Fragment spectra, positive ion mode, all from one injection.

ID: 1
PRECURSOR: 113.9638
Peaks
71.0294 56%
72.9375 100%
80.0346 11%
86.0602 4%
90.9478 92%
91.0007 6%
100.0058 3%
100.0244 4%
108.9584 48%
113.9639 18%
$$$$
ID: Likely iron adduct ion: FeC2H4NO+. RT = 655 s

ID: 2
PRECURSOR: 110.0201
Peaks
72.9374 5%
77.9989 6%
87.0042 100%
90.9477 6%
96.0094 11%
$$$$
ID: Likely magnesium adduct ion: MgC2H4N3O+. RT = 660 s

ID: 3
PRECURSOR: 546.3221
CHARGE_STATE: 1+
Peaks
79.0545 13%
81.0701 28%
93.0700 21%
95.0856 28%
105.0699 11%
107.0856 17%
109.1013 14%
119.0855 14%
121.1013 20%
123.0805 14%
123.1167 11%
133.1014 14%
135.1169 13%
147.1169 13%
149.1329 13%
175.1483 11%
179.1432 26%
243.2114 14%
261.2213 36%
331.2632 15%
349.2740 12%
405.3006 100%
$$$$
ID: Best ion formula, uncertain: C27H49NO8P+. A better scan would help confirm this. RT = 660 s

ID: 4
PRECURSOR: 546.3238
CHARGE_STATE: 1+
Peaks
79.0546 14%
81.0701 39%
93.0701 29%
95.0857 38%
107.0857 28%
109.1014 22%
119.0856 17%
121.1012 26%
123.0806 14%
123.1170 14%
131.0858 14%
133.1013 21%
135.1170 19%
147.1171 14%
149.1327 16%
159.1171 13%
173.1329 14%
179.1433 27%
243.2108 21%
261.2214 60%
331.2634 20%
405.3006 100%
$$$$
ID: Small ions: 135.1170 C10H15+, 133.1013 C10H13+, 121.1012 C9H13+, 109.1014 C8H13+, 107.0857 C8H11+, 95.0857 C7H11+, 93.0701 C7H9+, 81.0701 C6H9+. Candidate ion formulas, none certain: C31H48NO5S+, score 0.13. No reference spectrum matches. RT = 662 s

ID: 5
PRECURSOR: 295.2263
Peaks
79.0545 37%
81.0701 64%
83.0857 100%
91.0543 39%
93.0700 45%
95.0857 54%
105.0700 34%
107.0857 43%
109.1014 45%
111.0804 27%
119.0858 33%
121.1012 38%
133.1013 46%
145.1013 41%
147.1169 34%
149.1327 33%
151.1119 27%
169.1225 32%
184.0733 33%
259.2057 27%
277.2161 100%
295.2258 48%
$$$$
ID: Losses from the precursor: H2O to 277.2161, 2 H2O to 259.2057. Small ions: 133.1013 C10H13+, 109.1014 C8H13+, 107.0857 C8H11+, 95.0857 C7H11+, 93.0700 C7H9+, 91.0543 C7H7+, 83.0857 C6H11+, 81.0701 C6H9+. Possible markers: 91.0543 (benzyl or tropylium). No formula scored well. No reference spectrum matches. RT = 667 s

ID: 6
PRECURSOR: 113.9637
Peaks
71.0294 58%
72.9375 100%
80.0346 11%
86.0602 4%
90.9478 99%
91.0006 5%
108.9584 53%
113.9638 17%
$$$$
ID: Likely iron adduct ion: FeC2H4NO+. RT = 667 s

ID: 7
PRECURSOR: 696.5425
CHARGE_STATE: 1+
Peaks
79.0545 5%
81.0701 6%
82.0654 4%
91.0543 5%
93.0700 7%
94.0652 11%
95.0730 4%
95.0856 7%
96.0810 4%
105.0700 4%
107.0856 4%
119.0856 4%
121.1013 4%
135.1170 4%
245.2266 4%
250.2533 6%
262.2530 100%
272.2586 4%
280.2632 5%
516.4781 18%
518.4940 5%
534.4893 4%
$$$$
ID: Losses from the precursor: C6H12O6 to 516.4781. A weak lead: HexCer 34:3;O2, C40H73NO8, [M+H]+. RT = 685 s

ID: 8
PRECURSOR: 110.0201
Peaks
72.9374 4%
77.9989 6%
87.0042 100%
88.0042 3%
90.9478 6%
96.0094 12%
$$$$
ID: Likely magnesium adduct ion: MgC2H4N3O+. RT = 685 s

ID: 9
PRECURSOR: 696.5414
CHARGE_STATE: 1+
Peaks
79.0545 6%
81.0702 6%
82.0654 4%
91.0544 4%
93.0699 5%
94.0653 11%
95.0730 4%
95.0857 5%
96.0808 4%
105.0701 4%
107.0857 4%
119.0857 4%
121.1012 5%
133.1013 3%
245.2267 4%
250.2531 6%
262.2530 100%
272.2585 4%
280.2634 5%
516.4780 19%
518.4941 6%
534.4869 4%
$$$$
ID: Losses from the precursor: C6H12O6 to 516.4780. A weak lead: HexCer 34:3;O2, C40H73NO8, [M+H]+. RT = 689 s

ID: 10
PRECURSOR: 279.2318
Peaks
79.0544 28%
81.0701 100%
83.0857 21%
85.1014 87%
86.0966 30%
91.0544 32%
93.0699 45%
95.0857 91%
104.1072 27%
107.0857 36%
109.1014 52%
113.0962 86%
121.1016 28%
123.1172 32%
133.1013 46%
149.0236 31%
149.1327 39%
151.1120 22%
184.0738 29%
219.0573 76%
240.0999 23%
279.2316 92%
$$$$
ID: Small ions: 149.1327 C11H17+, 133.1013 C10H13+, 113.0962 C7H13O+, 109.1014 C8H13+, 95.0857 C7H11+, 93.0699 C7H9+, 85.1014 C6H13+, 81.0701 C6H9+. No formula scored well. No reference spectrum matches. RT = 691 s

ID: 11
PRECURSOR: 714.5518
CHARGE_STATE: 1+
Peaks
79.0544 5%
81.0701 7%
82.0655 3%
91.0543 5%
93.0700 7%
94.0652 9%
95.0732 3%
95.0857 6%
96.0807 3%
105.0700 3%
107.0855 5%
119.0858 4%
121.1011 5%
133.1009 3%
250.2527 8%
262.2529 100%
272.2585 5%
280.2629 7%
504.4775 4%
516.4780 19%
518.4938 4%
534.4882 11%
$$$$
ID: Losses from the precursor: C6H12O6 to 534.4882. A weak lead: HexCer 34:2;O3, C40H75NO9, [M+H]+. RT = 695 s

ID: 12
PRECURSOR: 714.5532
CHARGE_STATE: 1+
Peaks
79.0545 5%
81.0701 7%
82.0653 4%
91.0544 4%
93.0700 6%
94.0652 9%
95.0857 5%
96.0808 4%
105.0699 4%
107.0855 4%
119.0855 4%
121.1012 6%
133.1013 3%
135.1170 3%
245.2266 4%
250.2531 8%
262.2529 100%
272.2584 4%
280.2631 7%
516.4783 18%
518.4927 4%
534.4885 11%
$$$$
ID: Losses from the precursor: C6H12O6 to 534.4885. A weak lead: HexCer 34:2;O3, C40H75NO9, [M+H]+. RT = 697 s

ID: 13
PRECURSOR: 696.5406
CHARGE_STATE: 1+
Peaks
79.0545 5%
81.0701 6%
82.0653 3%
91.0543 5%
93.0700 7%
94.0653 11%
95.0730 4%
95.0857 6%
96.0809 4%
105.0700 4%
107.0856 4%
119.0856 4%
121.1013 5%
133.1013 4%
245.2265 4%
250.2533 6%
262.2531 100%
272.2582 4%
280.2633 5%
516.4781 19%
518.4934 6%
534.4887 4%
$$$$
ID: Losses from the precursor: C6H12O6 to 516.4781. A weak lead: HexCer 34:3;O2, C40H73NO8, [M+H]+. RT = 698 s

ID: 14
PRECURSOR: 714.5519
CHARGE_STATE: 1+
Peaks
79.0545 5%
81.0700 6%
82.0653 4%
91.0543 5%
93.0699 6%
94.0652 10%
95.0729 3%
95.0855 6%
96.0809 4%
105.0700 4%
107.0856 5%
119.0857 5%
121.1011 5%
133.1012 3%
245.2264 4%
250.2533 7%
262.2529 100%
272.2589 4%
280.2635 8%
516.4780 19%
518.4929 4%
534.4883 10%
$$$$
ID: Losses from the precursor: C6H12O6 to 534.4883. A weak lead: HexCer 34:2;O3, C40H75NO9, [M+H]+. RT = 698 s

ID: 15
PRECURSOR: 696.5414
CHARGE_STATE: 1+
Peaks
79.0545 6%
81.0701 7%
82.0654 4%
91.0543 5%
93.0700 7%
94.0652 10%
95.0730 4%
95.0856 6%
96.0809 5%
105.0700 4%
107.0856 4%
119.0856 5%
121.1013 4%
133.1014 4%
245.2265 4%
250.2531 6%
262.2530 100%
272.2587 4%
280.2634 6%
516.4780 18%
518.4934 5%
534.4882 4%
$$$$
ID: Losses from the precursor: C6H12O6 to 516.4780. A weak lead: HexCer 34:3;O2, C40H73NO8, [M+H]+. RT = 711 s

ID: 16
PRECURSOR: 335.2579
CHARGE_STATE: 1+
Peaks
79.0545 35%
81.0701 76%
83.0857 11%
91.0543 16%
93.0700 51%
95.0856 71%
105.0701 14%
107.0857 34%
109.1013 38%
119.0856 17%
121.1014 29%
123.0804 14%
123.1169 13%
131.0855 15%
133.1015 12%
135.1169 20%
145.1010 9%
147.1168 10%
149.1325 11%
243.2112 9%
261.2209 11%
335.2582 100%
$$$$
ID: A weak lead: MG 18:3, C21H36O4, [M+H-H2O]+. RT = 713 s

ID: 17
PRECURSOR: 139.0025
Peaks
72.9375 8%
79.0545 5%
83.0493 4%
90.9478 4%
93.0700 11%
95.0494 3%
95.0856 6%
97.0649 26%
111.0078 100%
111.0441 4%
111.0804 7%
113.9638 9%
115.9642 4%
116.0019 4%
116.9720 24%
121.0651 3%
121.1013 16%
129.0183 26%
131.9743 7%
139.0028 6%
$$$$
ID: Losses from the precursor: CO to 111.0078. Composition C6H3O4+; not identified further. RT = 715 s

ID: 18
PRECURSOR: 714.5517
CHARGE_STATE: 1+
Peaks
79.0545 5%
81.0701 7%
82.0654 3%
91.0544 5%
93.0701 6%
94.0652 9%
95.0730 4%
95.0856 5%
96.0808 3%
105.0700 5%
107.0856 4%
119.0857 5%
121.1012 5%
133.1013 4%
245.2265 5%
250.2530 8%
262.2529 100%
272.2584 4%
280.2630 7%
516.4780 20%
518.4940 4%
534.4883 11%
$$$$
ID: Losses from the precursor: C6H12O6 to 534.4883. A weak lead: HexCer 34:2;O3, C40H75NO9, [M+H]+. RT = 716 s

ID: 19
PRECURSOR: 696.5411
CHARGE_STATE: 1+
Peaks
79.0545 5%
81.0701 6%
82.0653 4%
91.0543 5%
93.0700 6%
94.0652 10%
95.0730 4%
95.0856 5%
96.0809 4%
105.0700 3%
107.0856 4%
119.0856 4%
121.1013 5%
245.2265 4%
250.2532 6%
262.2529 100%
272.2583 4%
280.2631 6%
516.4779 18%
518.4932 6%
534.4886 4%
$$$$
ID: Losses from the precursor: C6H12O6 to 516.4779. A weak lead: HexCer 34:3;O2, C40H73NO8, [M+H]+. RT = 719 s

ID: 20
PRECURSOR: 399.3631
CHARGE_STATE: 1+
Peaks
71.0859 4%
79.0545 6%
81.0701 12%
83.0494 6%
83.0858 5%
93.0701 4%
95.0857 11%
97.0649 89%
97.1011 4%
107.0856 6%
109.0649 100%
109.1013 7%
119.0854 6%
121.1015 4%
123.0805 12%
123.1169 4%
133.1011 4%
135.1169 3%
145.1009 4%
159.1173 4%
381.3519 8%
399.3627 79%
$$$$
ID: Tentatively campest-4-en-3-one, CC(C)C(C)CCC(C)C1CCC2C3CCC4=CC(=O)CCC4(C)C3CCC12C (C28H46O, [M+H]+). Class: Steroids and steroid derivatives. RT = 724 s.
Ranked candidates for C28H46O [M+H]+: campest-4-en-3-one, CC(C)C(C)CCC(C)C1CCC2C3CCC4=CC(=O)CCC4(C)C3CCC12C (0.70); CCC(C)CCCC(C)C1CCC2C3CCC4=CC(=O)CCC4(C)C3CCC12C (0.03); something else (0.27)

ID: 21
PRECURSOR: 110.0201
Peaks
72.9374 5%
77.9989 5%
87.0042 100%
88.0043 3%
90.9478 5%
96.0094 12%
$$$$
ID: Likely magnesium adduct ion: MgC2H4N3O+. RT = 726 s

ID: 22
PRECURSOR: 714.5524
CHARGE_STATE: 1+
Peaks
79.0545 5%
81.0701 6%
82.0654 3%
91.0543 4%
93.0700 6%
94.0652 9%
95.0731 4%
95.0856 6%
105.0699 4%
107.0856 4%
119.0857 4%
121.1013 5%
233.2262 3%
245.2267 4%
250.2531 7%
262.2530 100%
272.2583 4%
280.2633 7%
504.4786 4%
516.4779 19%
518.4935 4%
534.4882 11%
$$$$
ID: Losses from the precursor: C6H12O6 to 534.4882. A weak lead: HexCer 34:2;O3, C40H75NO9, [M+H]+. RT = 726 s

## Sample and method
Species: Solanum lycopersicum
Acquired on: Q Exactive
Material: Placenta
Method: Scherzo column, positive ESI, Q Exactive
Extract: methanol-water (1:1)
Project: Tomato Endophyte Positive Mode
